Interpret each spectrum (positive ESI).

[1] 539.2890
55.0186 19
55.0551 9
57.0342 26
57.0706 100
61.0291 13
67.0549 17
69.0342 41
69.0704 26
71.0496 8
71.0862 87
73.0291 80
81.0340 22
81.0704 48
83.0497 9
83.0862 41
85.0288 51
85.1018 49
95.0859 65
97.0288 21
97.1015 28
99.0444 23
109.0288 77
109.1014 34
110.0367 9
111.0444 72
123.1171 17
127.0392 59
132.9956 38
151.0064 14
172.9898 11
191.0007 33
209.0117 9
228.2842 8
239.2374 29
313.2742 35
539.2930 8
Low-mass fragments fit 127.0392 C6H7O3+, 123.1171 C9H15+, 111.0444 C6H7O2+, 109.1014 C8H13+, 109.0288 C6H5O2+, 99.0444 C5H7O2+, 97.1015 C7H13+, 97.0288 C5H5O2+, 95.0859 C7H11+, 85.1018 C6H13+, 85.0288 C4H5O2+, 83.0497 C5H7O+, 81.0704 C6H9+, 81.0340 C5H5O+, 71.0496 C4H7O+, 69.0704 C5H9+. No formula scored well. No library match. It comes off at 543 s.

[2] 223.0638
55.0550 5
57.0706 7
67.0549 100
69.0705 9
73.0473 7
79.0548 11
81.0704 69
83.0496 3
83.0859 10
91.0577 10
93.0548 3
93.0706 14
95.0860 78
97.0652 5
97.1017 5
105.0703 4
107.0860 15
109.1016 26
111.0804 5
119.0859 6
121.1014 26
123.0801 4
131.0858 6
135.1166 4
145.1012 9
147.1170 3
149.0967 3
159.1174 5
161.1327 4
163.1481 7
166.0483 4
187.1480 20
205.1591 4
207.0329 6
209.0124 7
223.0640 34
Low-mass fragments fit 131.0858 C10H11+, 119.0859 C9H11+, 107.0860 C8H11+, 97.0652 C6H9O+, 95.0860 C7H11+, 83.0859 C6H11+, 81.0704 C6H9+, 79.0548 C6H7+. No formula scored well. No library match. It comes off at 537 s.

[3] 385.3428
57.0705 11 C4H9+
74.0970 100 C4H12N+
155.1992 5
230.9243 6
Tentative composition C22H45N2O3+. It comes off at 540 s.
Ranked candidates for C22H44N2O3 [M+H]+: CCCCCCC(C)(CC)N(CCCC)C(=O)CCNC(=O)CCOCC 0.17; CCCCCCCC(C)(C)N(CCCC)C(=O)CCNC(=O)CCOCC 0.03; other 0.80

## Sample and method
Source: Synechococcus elongatus
Instrument: Q Exactive HF
Study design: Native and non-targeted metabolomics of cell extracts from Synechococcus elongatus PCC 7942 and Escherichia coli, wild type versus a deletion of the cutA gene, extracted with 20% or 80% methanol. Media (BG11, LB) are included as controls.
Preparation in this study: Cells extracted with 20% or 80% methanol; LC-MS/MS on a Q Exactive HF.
Strain: PCC 7942
Genotype: cutA deletion
Extract: 20% methanol
Project: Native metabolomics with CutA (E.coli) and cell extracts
Keywords: Native metabolomics, CutA
